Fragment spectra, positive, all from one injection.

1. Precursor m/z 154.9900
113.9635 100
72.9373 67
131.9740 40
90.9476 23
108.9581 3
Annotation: Likely inorganic or metal-containing ion. (p = 0.80). Elutes at 330 s.

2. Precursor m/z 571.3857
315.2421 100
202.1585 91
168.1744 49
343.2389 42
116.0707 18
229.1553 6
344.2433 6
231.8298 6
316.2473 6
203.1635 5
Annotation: Small ions: 168.1744 C11H22N+, 116.0707 C5H10NO2+. Ranked ion formulas (unconfirmed): C30H56N2O6P+ 0.11. Elutes at 365 s.

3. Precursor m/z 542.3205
146.9818 100 C2H5NaO4P+
86.0965 40 C5H12N+
483.2482 33 C23H41NaO7P+
337.2735 25 C21H37O3+
95.0857 10 C7H11+
542.3218 8 C26H50NNaO7P+ (precursor)
431.1394 7
67.0545 6 C5H7+
169.8042 6
61.0565 6
Annotation: Likely formula C26H50NO7P ([M+Na]+, ion C26H50NNaO7P+). Class: Glycerophospholipids. (p = 0.90). Elutes at 358 s.

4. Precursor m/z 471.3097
471.3088 100 C29H43O5+ (precursor)
95.0856 14 C7H11+
89.0598 11
147.1168 10 C11H15+
149.0959 9 C10H13O+
133.1017 8 C10H13+
119.0851 8 C9H11+
107.0853 7 C8H11+
203.1425 7 C14H19O+
109.1010 7 C8H13+
Annotation: Tentative composition C29H43O5+. (p = 0.86). Elutes at 356 s.
Structure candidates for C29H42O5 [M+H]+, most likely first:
  CCC(C)COc1cc(C)c2c(c1)C=CCC1OC(C)(C)OC1C(C)C=CC(C)C(C)OC2=O, p=0.13
  C=C(C=C(C)C(O)CC)CC(C)C=C(C)CC1(C(=O)OC)COC(c2c(C)cc(C)cc2C)O1, p=0.04
  none of these, p=0.83

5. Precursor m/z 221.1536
156.9693 100
221.1543 63 C14H21O2+ (precursor)
161.1326 52 C12H17+
119.0853 45 C9H11+
138.9588 43
175.1483 40 C13H19+
95.0853 36 C7H11+
105.0697 32 C8H9+
81.0698 27 C6H9+
109.1011 25 C8H13+
Annotation: Likely formula C14H20O2 ([M+H]+, ion C14H21O2+). (p = 0.86). Elutes at 355 s.

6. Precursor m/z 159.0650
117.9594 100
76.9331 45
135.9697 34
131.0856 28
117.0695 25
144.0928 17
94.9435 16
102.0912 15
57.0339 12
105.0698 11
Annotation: Likely inorganic or metal-containing ion. A better scan would help confirm this. (p = 0.78). Elutes at 359 s.

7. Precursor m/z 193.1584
175.1480 100 C13H19+
135.0439 51
119.0854 42 C9H11+
133.1010 38 C10H13+
193.1582 37 C13H21O+ (precursor)
95.0855 26 C7H11+
147.1168 24 C11H15+
81.0700 16 C6H9+
111.9682 15
58.0655 14
Annotation: Likely formula C13H20O ([M+H]+, ion C13H21O+). (p = 0.80). Elutes at 369 s.

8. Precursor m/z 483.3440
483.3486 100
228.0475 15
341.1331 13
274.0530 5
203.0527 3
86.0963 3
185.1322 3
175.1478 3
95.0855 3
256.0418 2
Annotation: Small ions: 95.0855 C7H11+, 86.0963 C5H12N+. Possible markers: 86.0963 (leucine or isoleucine immonium). Elutes at 329 s.

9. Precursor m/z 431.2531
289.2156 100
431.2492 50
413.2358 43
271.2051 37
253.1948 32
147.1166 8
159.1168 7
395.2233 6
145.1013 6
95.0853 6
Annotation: Small ions: 159.1168 C12H15+, 147.1166 C11H15+, 145.1013 C11H13+, 95.0853 C7H11+. Elutes at 346 s.

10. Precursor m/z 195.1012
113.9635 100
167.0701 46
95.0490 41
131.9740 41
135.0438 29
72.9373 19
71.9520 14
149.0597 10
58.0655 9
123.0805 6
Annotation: Likely formula C11H14O3 ([M+H]+, ion C11H15O3+). Much of the strong signal is not assigned to this ion. Elutes at 334 s.

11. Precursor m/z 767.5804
357.2785 100 C24H37O2+
358.2823 14
339.2677 13 C24H35O+
215.1787 9 C16H23+
161.1324 9 C12H17+
195.1378 7 C12H19O2+
81.0699 7 C6H9+
135.1166 7 C10H15+
321.2579 7 C24H33+
95.0855 6 C7H11+
Annotation: [M+H]+ of C48H78O7; a weak lead is CC(CCC(=O)OC1CCC2(C)C(CCC3C2CC(O)C2(C)C(C(C)CCC(=O)O)CCC32)C1)C1CCC2C3CCC4CC(O)CCC4(C)C3CC(O)C12C or something close to it. Class: Steroids and steroid derivatives. (p = 0.51). Elutes at 347 s.

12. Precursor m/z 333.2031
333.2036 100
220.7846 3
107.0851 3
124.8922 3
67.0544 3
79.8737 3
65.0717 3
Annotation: Tentative composition C18H30NaO4+. A better scan would help confirm this. Elutes at 356 s.

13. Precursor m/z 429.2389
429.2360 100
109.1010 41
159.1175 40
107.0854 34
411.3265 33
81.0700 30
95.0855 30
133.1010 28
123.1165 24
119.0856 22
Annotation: Small ions: 133.1010 C10H13+, 123.1165 C9H15+, 119.0856 C9H11+, 109.1010 C8H13+, 107.0854 C8H11+, 95.0855 C7H11+, 81.0700 C6H9+. Elutes at 327 s.

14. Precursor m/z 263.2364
263.2363 100 C18H31O+ (precursor)
81.0700 69 C6H9+
95.0854 65 C7H11+
109.1011 43 C8H13+
245.2264 37 C18H29+
67.0543 36 C5H7+
121.1012 31 C9H13+
107.0854 30 C8H11+
93.0700 28 C7H9+
119.0856 25 C9H11+
Annotation: Ion formula C18H31O+; adduct and structure open. Class: Fatty Acyls. (p = 1.00). Elutes at 360 s.

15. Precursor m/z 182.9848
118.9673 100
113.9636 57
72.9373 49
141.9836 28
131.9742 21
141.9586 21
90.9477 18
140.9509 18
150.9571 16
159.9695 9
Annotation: Likely inorganic or metal-containing ion. (p = 0.80). Elutes at 329 s.

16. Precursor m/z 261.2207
261.2212 100 C18H29O+ (precursor)
243.2108 58 C18H27+
107.0854 38 C8H11+
93.0700 37 C7H9+
121.1011 36 C9H13+
81.0699 30 C6H9+
95.0853 30 C7H11+
135.1167 26 C10H15+
79.0543 22 C6H7+
67.0544 21 C5H7+
Annotation: A weak lead: FA 18:3, C18H30O2, [M+H-H2O]+. (p = 0.53). Elutes at 329 s.

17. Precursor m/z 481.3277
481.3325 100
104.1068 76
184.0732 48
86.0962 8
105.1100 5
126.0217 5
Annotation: Small ions: 104.1068 C5H14NO+, 86.0962 C5H12N+. Possible markers: 104.1068 (choline). Elutes at 357 s.

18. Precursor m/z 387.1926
331.1299 100 C17H19N2O5+
175.0153 76
83.0492 18 C5H7O+
275.0673 15
387.1927 12 C21H27N2O5+ (precursor)
71.0494 11 C4H7O+
231.0779 10
57.0703 9 C4H9+
101.0596 7 C5H9O2+
332.1326 7
Annotation: Tentative composition C21H27N2O5+. (p = 0.75). Elutes at 328 s.

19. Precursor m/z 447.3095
119.0854 100 C9H11+
135.0802 33 C9H11O+
120.0887 19
107.0855 12 C8H11+
287.1996 10 C19H27O2+
253.1933 5
81.0700 5 C6H9+
271.2056 5 C19H27O+
101.0594 4 C5H9O2+
109.1010 4 C8H13+
Annotation: Ion formula C27H43O5+; adduct and structure open. A better scan would help confirm this. (p = 0.95). Elutes at 333 s.

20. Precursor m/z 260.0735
228.0474 100 C13H10NOS+
218.1516 11
260.0740 9 C14H14NO2S+ (precursor)
195.0677 8
95.0857 5
93.0702 5 C7H9+
194.0609 4
161.1333 4
229.0517 4
227.1562 4
Annotation: Likely formula C14H13NO2S ([M+H]+, ion C14H14NO2S+). (p = 0.90). Elutes at 337 s.

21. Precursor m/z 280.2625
81.0699 100 C6H9+
95.0854 86 C7H11+
280.2642 82 C18H34NO+ (precursor)
67.0544 79 C5H7+
109.1010 29 C8H13+
93.0697 27 C7H9+
121.1014 24 C9H13+
218.1510 21
69.0704 21 C5H9+
83.0859 19 C6H11+
Annotation: A weak lead: SPB 18:2;O2, C18H35NO2, [M+H-H2O]+. (p = 0.64). Elutes at 336 s.

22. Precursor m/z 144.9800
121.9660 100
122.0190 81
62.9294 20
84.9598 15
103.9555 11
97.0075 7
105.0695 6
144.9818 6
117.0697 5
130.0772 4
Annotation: Likely inorganic or metal-containing ion. (p = 0.80). Elutes at 360 s.

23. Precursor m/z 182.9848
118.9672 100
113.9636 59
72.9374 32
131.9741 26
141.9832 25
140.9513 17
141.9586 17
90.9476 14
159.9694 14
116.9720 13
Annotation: Likely inorganic or metal-containing ion. (p = 0.80). Elutes at 360 s.

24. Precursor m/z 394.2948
394.2956 100 C23H40NO4+ (precursor)
96.0443 74 C5H6NO+
85.0285 53 C4H5O2+
95.0857 23 C7H11+
81.0703 19 C6H9+
107.0858 10 C8H11+
159.1176 9 C12H15+
93.0703 9 C7H9+
69.0702 8 C5H9+
147.1170 8 C11H15+
Annotation: Tentative composition C23H40NO4+. (p = 0.79). Elutes at 344 s.

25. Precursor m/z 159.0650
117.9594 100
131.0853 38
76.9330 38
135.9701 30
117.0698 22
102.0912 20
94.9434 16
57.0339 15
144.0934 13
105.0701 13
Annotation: Likely inorganic or metal-containing ion. A better scan would help confirm this. (p = 0.78). Elutes at 329 s.

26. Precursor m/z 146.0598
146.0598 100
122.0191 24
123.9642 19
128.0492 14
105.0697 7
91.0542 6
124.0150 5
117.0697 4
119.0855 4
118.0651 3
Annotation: Ion formula C9H8NO+; adduct and structure open. Elutes at 336 s.

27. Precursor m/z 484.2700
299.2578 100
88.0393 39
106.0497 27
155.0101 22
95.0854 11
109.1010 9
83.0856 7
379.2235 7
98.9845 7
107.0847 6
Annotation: Small ions: 109.1010 C8H13+, 106.0497 C3H8NO3+, 95.0854 C7H11+, 88.0393 C3H6NO2+, 83.0856 C6H11+. Ranked ion formulas (unconfirmed): C23H43NNaO6S+ 0.10. Elutes at 344 s.

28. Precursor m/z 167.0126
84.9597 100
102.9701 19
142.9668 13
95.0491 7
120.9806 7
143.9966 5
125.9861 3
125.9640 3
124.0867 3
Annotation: Likely inorganic or metal-containing ion. (p = 0.80). Elutes at 341 s.

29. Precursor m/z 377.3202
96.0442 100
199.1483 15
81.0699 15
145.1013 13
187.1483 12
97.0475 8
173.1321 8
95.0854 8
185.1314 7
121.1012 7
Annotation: Tentative composition C28H41+. A better scan would help confirm this. Elutes at 351 s.

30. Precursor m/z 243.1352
243.1360 100 C14H20NaO2+ (precursor)
197.1322 20
147.1165 14 C11H15+
187.1484 7
157.1013 6 C12H13+
121.1012 6 C9H13+
183.1170 5 C14H15+
185.0953 5
81.0704 5 C6H9+
133.1013 5 C10H13+
Annotation: Ion formula C14H20NaO2+; adduct and structure open. This ion alone may not settle the call. (p = 0.98). Elutes at 368 s.

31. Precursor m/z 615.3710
615.3718 100 C31H52N4NaO7+ (precursor)
277.0889 77
523.3250 21 C28H44N4NaO4+
233.0910 5 C12H13N2O3+
242.2471 5 C15H32NO+
62.9585 5
62.9981 4
Annotation: Tentative composition C31H52N4NaO7+. This ion alone may not settle the call. (p = 0.50). Elutes at 361 s.

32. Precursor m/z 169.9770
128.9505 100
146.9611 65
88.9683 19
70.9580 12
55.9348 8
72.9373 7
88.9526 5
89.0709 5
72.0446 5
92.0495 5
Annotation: Likely inorganic or metal-containing ion. (p = 0.80). Elutes at 340 s.

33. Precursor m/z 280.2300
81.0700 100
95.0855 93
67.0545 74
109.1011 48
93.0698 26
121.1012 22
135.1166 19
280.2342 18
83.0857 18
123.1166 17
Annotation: Small ions: 67.0545 C5H7+. Elutes at 367 s.

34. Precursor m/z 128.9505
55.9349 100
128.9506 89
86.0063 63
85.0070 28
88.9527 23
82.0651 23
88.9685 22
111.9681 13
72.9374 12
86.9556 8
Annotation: Likely inorganic or metal-containing ion. (p = 0.80). Elutes at 343 s.

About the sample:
Source: Mus musculus
Instrument: Q Exactive
Study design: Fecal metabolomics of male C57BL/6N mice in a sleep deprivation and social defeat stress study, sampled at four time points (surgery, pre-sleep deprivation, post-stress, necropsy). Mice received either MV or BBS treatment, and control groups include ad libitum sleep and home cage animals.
Treatment: MV
Extract: methanol-water (1:1)
Time: pre sleep deprivation
Latitude and longitude as deposited: 42.06 N, 87.67 W
Strain: C57BL/6N
Material: stool
Method: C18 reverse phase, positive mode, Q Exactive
Sleep: sleep deprivation
Data set: ONR Primary - Stool
Keywords: sleep, GNPS, ONR, Stool, Metabolomics
